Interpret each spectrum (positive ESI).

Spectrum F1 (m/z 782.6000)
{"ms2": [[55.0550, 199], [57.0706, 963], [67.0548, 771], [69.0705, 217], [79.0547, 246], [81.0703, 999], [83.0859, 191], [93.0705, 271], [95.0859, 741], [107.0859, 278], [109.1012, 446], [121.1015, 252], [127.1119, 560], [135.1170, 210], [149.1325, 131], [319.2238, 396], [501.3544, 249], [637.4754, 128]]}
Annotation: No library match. No confident formula. Fragments with one fitting formula: 149.1325 C11H17+, 135.1170 C10H15+, 127.1119 C8H15O+, 109.1012 C8H13+, 107.0859 C8H11+, 95.0859 C7H11+, 93.0705 C7H9+, 83.0859 C6H11+, 81.0703 C6H9+, 79.0547 C6H7+, 69.0705 C5H9+, 67.0548 C5H7+, 57.0706 C4H9+, 55.0550 C4H7+. tR 10.3 min.

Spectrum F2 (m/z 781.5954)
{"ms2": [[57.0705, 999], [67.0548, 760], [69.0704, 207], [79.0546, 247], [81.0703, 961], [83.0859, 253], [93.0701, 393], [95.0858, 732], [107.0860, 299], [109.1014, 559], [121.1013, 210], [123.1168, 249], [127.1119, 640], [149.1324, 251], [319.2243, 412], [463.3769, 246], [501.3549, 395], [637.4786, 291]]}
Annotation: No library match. No confident formula. Fragments with one fitting formula: 149.1324 C11H17+, 127.1119 C8H15O+, 123.1168 C9H15+, 109.1014 C8H13+, 107.0860 C8H11+, 95.0858 C7H11+, 93.0701 C7H9+, 83.0859 C6H11+, 81.0703 C6H9+, 79.0546 C6H7+, 69.0704 C5H9+, 67.0548 C5H7+, 57.0705 C4H9+. tR 10.3 min.

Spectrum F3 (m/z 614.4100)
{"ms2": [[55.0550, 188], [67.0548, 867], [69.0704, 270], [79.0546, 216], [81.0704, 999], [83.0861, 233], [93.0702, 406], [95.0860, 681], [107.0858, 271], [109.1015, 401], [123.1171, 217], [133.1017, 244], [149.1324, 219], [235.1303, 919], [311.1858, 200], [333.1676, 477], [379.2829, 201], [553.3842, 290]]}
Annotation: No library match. No confident formula. Fragments with one fitting formula: 149.1324 C11H17+, 133.1017 C10H13+, 123.1171 C9H15+, 109.1015 C8H13+, 107.0858 C8H11+, 95.0860 C7H11+, 93.0702 C7H9+, 83.0861 C6H11+, 81.0704 C6H9+, 79.0546 C6H7+, 69.0704 C5H9+, 67.0548 C5H7+, 55.0550 C4H7+. tR 10.4 min.

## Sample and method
Organism: Euphorbiaceae
Instrument: Q-Exactive Plus
Preparation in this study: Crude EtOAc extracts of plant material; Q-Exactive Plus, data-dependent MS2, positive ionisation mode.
Sample: extract: ethyl acetate; method: Q-Exactive Plus, ddMS2, positive mode; setting: New Caledonia; material: plant crude extract
Dataset: New Caledonian Euphorbiaceae part1
